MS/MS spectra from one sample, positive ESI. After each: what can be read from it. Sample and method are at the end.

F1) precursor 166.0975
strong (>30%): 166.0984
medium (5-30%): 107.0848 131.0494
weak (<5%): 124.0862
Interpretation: Best ion formula, uncertain: C8H12N3O+. This scan alone may not settle the call. Retention time: 8.7 min.

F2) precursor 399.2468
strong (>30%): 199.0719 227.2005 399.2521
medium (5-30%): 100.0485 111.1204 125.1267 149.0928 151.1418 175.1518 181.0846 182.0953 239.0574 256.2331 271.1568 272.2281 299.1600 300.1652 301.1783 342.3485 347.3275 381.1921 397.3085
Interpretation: Best ion formula, uncertain: C18H40O7P+. This scan alone may not settle the call. Retention time: 9.0 min.

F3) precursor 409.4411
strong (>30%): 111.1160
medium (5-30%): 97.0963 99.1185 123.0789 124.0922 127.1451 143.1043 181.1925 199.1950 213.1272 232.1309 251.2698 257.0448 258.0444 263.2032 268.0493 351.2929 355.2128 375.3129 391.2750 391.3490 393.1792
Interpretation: A weak lead: FOH 28:1, C28H56O, [M+H]+. Some main peaks are unassigned, so the spectrum may be mixed. Retention time: 8.9 min.

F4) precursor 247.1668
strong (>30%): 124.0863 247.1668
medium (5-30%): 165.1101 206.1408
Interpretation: Composition C12H19N6+; not identified further. This scan alone may not settle the call. (p = 0.97). Retention time: 8.7 min.
Annotated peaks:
  124.0863 = C6H10N3+ (loss of C6H9N3)
  206.1408 = C10H16N5+ (loss of C2H3N)
  247.1668 = precursor

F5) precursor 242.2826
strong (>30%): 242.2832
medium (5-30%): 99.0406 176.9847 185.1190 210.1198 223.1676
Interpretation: Best ion formula, uncertain: C16H36N+. Retention time: 8.8 min.

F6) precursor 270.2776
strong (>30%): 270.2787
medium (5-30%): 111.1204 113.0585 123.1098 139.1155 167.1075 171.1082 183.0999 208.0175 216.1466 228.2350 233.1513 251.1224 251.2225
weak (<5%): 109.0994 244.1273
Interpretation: Best ion formula, uncertain: C17H36NO+. This scan alone may not settle the call. Retention time: 8.9 min.

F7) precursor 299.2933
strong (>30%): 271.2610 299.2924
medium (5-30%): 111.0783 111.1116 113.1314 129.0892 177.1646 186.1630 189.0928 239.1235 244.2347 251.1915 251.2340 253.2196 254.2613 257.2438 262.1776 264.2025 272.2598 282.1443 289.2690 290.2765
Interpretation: Likely formula C19H38O2 ([M+H]+, ion C19H39O2+). Retention time: 9.0 min.

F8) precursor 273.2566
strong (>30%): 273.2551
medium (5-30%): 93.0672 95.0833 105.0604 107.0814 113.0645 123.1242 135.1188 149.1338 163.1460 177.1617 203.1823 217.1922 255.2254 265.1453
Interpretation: Composition C20H33+; not identified further. Retention time: 8.8 min.

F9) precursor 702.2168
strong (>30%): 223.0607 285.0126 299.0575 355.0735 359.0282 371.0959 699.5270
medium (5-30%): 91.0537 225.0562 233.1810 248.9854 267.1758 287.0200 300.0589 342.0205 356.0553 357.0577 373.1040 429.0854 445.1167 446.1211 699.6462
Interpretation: Best ion formula, uncertain: C30H40NO18+. This scan alone may not settle the call. (p = 0.72). Retention time: 8.7 min.
Annotated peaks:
  91.0537 = C7H7+
  223.0607 = C11H11O5+
  248.9854 = C7H5O10+
  357.0577 = C18H13O8+
  359.0282 = C6H15O17+
  371.0959 = C16H19O10+
  373.1040 = C23H17O5+
  429.0854 = C14H21O15+
  445.1167 = C15H25O15+

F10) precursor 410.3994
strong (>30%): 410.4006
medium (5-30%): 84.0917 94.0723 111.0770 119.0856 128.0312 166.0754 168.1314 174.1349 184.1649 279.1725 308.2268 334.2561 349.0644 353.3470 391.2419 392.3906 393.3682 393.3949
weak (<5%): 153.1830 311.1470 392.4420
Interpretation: Best ion formula, uncertain: C26H52NO2+. Retention time: 8.7 min.

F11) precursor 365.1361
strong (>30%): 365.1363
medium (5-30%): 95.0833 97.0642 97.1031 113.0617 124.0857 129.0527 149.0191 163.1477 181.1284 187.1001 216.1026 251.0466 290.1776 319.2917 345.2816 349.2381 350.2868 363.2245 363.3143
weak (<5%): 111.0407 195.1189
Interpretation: Best ion formula, uncertain: C20H22NaO5+. This scan alone may not settle the call. Retention time: 8.9 min.

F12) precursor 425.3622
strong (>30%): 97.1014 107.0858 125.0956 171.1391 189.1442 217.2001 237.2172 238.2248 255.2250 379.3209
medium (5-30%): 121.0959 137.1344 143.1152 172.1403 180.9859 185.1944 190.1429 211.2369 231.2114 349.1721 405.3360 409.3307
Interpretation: Best ion formula, uncertain: C26H49O4+. Some main peaks are unassigned, so the spectrum may be mixed. Retention time: 9.0 min.

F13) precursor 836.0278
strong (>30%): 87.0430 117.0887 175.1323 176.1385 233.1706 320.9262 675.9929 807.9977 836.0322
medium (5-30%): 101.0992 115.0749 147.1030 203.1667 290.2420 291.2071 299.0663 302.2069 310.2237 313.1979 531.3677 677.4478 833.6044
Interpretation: Precursor loses C2H4 to 807.9977. Small ions: 87.0430 C4H7O2+. Retention time: 9.1 min.

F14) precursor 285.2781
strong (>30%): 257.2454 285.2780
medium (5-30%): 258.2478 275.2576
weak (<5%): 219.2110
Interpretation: [M+H]+ of C18H36O2; probably ethyl hexadecanoate, CCCCCCCCCCCCCCCC(=O)OCC or a near isomer. Likely class: Fatty Acyls. (p = 0.71). Retention time: 8.8 min.
Annotated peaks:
  219.2110 = C16H27+ (loss of C2H10O2)
  257.2454 = C16H33O2+ (loss of C2H4)
  285.2780 = precursor
Chance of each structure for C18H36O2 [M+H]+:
  ethyl hexadecanoate, CCCCCCCCCCCCCCCC(=O)OCC, p=0.71
  none of these, p=0.29

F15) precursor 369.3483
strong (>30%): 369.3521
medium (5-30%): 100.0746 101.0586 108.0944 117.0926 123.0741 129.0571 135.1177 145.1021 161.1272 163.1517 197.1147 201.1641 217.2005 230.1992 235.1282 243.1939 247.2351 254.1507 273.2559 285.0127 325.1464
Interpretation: Best ion formula, uncertain: C27H45+. This scan alone may not settle the call. Some main peaks are unassigned, so the spectrum may be mixed. Retention time: 9.0 min.

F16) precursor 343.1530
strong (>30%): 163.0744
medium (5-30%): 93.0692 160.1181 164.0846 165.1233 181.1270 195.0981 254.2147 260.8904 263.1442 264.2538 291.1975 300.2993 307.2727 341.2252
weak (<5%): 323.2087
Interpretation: Likely formula C20H22O5 ([M+H]+, ion C20H23O5+). (p = 0.71). Retention time: 9.1 min.
Annotated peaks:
  93.0692 = C7H9+
  163.0744 = C10H11O2+ (loss of C10H12O3)
  263.1442 = C19H19O+ (loss of CH4O4)
Chance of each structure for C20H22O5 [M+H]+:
  Di(propylene glycol) dibenzoate, CC(COCC(C)OC(=O)c1ccccc1)OC(=O)c1ccccc1, p=0.18
  2-phenylethenyl 2-(2,3,5-trimethoxyphenyl)propanoate, COc1cc(OC)c(OC)c(C(C)C(=O)OC=Cc2ccccc2)c1, p=0.11
  none of these, p=0.71

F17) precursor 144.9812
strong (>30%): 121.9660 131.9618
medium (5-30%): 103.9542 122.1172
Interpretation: Likely inorganic or metal-containing ion. (p = 0.80). Retention time: 8.9 min.

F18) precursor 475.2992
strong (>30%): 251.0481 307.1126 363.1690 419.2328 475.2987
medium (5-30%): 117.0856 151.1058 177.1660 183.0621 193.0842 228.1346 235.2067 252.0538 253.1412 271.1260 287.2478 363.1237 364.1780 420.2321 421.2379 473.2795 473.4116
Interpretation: Best ion formula, uncertain: C28H44O4P+. (p = 0.59). Retention time: 9.1 min.
Annotated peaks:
  235.2067 = C16H27O+
  363.1690 = C20H28O4P+ (loss of C8H16)
  419.2328 = C24H36O4P+ (loss of C4H8)
  475.2987 = precursor
Chance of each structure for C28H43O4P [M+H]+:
  bis(2,4-ditert-butylphenyl) hydrogen phosphate, CC(C)(C)c1ccc(OP(=O)(O)Oc2ccc(C(C)(C)C)cc2C(C)(C)C)c(C(C)(C)C)c1, p=0.47
  none of these, p=0.53

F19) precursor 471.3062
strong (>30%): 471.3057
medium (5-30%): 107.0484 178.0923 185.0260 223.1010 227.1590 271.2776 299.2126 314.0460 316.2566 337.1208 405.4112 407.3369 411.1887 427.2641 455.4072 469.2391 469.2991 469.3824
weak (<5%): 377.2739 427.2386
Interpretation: Best ion formula, uncertain: C27H44NaO5+. Another ion of the same compound would help confirm this. Retention time: 8.7 min.

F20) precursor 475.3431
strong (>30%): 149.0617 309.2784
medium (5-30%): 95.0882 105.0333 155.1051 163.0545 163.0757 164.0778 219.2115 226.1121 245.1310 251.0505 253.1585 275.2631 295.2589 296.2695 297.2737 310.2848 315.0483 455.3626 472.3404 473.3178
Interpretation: Best ion formula, uncertain: C29H47O5+. This scan alone may not settle the call. (p = 0.89). Retention time: 8.8 min.
Annotated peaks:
  105.0333 = C7H5O+
  155.1051 = C9H15O2+
  163.0545 = C13H7+
  163.0757 = C10H11O2+
  219.2115 = C16H27+
  245.1310 = C19H17+
  253.1585 = C18H21O+
  309.2784 = C20H37O2+ (loss of C9H10O3)
Chance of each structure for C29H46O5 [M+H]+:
  2-[2-[(Z)-octadec-9-enoyl]oxyethoxy]ethyl benzoate, CCCCCCCCC=CCCCCCCCC(=O)OCCOCCOC(=O)c1ccccc1, p=0.11
  none of these, p=0.89

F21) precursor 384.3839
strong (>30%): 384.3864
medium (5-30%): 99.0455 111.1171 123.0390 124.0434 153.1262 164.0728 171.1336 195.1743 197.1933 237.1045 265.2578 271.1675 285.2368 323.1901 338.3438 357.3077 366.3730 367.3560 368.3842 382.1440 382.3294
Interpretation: Candidate ion formulas, none certain: C24H50NO2+ (29% of fragment height). Top candidate: [M+H]+ of C24H49NO2. If C24H50NO2+: fragment formulas: 367.3560 C24H47O2+, 366.3730 C24H48NO+, 195.1743 C13H23O+, 153.1262 C10H17O+, 111.1171 C8H15+. Precursor loses NH3 to 367.3560, H2O to 366.3730, C2H6O to 338.3438. Retention time: 8.7 min.

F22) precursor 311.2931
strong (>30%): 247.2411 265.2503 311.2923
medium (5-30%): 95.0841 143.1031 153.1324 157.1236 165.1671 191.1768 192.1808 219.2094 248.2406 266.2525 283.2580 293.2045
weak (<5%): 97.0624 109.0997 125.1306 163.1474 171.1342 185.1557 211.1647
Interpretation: Likely the lipid FA 18:1 ethyl ester (C20H38O2, [M+H]+). (p = 0.79). Retention time: 8.9 min.
Annotated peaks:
  95.0841 = C7H11+
  109.0997 = C8H13+
  163.1474 = C12H19+ (loss of C8H20O2)
  247.2411 = C18H31+ (loss of C2H8O2)
  265.2503 = C18H33O+ (loss of C2H6O)
  311.2923 = precursor

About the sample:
Organism or sample type: Homo sapiens
Acquired on: maXis
Preparation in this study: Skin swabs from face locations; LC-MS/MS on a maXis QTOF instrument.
Treatment: Colgate facial cleanser
Time: day 1, 8 hours after first use
Material: facial skin swab
Dataset: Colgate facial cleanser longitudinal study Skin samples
